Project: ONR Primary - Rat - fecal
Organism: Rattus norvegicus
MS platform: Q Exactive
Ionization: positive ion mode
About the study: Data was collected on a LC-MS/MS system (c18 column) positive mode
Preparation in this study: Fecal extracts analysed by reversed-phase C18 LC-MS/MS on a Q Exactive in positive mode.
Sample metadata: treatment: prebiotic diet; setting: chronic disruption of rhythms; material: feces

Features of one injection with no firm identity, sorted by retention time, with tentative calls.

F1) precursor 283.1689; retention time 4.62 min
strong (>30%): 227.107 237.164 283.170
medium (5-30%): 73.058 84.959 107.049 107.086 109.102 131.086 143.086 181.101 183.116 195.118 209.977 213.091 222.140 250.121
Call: Ion formula probably C19H23O2+.

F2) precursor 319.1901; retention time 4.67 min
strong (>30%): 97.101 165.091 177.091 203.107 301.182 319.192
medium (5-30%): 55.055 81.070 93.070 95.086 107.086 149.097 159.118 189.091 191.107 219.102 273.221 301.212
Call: Peaks explained: 203.107 C13H15O2+, 177.091 C11H13O2+, 165.091 C10H13O2+, 97.101 C7H13+. Ion C19H27O4+, likely [M+H]+ of C19H26O4; structure open.
Ranked candidates for C19H26O4 [M+H]+: Cc1c(C)c2c(c(C)c1O)C=CC(C)(CCCC(C)C(=O)O)O2 (in silico) 12%; something else 88%

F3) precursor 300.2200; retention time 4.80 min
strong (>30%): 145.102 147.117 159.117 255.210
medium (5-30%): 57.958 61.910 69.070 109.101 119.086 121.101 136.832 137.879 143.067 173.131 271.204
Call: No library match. No confident formula. Small ions: 121.101 C9H13+, 109.101 C8H13+, 69.070 C5H9+.

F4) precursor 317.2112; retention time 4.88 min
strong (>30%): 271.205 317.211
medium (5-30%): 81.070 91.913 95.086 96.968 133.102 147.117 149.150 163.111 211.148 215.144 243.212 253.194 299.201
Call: Main product ions: 299.201 C20H27O2+, 271.205 C19H27O+. Ion C20H29O3+, likely [M+H]+ of C20H28O3; structure open.
Ranked candidates for C20H28O3 [M+H]+: 7-oxo-13-epi-pimara-8,15-dien-18-oic acid, C=CC1(C)CCC2=C(C1)C(=O)CC1C(C)(C(=O)O)CCCC21C 15%; C=CC1(C)CCC2=C(CCC3C(C)(C(=O)O)CCCC23C)C1=O 14%; C=C1C(=O)C23CCC4C(C)(C(=O)O)CCCC4(C)C2CCC1C3 9%; C=CC1(C)CC2CCC3C(C)(C(=O)O)CCCC3(C)C2=CC1=O 8%; CC(C)C1=CCC2C(=CCC3C(C)(C(=O)O)CCCC23C)C1=O 6%; something else 48%

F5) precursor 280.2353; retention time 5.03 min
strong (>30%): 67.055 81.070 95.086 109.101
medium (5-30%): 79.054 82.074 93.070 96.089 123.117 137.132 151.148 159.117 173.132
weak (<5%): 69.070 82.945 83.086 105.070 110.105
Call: Ion formula C18H31O2+; adduct and structure open. Likely class: Fatty Acyls. The selected precursor is its M+1 isotope peak.

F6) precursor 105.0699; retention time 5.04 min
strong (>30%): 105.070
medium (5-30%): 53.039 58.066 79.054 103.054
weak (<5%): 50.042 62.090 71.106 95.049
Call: Fragments: 79.054 C6H7+, 53.039 C4H5+. Ion formula C8H9+; adduct and structure open.

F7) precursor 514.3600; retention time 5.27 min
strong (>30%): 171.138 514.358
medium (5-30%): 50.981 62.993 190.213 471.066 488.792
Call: Tentatively CCCCCCCC(=O)OCCOCCOCCOCCOCCOCCOCCOCCO (C24H48O10, [M+NH4]+). A better scan would help confirm this.
Ranked candidates for C24H48O10 [M+NH4]+: CCCCCCCC(=O)OCCOCCOCCOCCOCCOCCOCCOCCO 57%; something else 43%

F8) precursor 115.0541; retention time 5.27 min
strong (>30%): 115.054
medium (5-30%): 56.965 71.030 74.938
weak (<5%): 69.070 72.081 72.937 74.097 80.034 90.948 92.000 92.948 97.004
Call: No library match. No confident formula.

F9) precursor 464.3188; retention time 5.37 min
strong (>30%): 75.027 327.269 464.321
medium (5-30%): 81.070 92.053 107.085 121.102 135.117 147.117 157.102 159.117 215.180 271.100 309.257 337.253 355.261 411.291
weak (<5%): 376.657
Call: Assigned ions: 327.269 C23H35O+, 309.257 C23H33+, 215.180 C16H23+, 107.085 C8H11+, 92.053 C3H10NS+, 75.027 C3H7S+. Ion formula probably C27H46NO3S+. Likely class: Steroids and steroid derivatives.
Ranked candidates for C27H45NO3S [M+H]+: CSCCNC(=O)CCC(C)C1CCC2C3CCC4CC(O)CCC4(C)C3CC(=O)C12C (in silico) 14%; something else 86%

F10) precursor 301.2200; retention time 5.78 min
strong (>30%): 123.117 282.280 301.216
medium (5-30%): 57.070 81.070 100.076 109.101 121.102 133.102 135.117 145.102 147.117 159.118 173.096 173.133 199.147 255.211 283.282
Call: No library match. No confident formula. Small ions: 123.117 C9H15+, 109.101 C8H13+, 100.076 C5H10NO+, 81.070 C6H9+, 57.070 C4H9+.

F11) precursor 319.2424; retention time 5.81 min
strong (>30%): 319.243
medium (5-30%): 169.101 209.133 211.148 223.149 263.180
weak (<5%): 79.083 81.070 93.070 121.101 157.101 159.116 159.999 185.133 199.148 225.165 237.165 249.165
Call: Fragment formulas: 223.149 C17H19+, 211.148 C16H19+, 209.133 C16H17+. Ion formula probably C24H31+.

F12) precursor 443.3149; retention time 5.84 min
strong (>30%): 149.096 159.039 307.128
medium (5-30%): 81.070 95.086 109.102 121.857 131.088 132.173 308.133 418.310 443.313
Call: Ion formula C28H43O4+; adduct and structure open. A better scan would help confirm this. Some main peaks are unassigned, so the spectrum may be mixed.

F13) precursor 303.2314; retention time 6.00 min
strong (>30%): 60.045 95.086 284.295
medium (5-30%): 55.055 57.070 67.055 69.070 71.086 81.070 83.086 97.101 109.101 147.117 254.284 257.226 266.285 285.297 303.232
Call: Fragments: 257.226 C19H29+, 109.101 C8H13+, 95.086 C7H11+, 81.070 C6H9+, 67.055 C5H7+, 57.070 C4H9+. Ion formula probably C20H31O2+. Some main peaks are unassigned, so the spectrum may be mixed.

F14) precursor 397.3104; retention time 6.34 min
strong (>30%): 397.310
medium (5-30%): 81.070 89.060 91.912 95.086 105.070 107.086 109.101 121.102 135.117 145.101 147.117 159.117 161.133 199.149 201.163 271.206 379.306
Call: Ion formula probably C27H41O2+.

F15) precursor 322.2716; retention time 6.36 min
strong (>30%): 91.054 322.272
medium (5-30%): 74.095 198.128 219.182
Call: Ion formula probably C18H37NNaO2+.

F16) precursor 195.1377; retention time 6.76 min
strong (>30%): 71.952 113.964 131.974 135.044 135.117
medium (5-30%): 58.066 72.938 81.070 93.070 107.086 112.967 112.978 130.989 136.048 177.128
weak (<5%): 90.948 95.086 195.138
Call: Ion C12H19O2+, likely [M+H]+ of C12H18O2; structure open. Some main peaks are unassigned, so the spectrum may be mixed.

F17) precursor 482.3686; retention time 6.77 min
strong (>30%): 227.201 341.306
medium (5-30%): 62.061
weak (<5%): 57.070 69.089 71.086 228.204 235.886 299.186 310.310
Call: Tentatively CCCCCCCCCCCC(=O)OCCOCCOCCOCCOCCOCCO or a related isomer (C24H48O8, [M+NH4]+).
Ranked candidates for C24H48O8 [M+NH4]+: CCCCCCCCCCCC(=O)OCCOCCOCCOCCOCCOCCO 61%; something else 39%

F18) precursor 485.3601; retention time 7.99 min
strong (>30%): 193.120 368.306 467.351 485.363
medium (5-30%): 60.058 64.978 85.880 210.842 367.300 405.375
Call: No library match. Formula candidates: C29H50NaO4+, score 0.89. If right, neutral C29H50O4, [M+Na]+. Neutral losses: H2O to 467.351.

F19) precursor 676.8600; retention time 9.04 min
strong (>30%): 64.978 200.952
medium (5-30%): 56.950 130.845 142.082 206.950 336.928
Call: Reads as inorganic or metal-containing ion.

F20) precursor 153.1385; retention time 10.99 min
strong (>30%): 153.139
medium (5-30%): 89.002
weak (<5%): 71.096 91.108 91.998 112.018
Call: Ion formula probably C9H17N2+. A better scan would help confirm this.
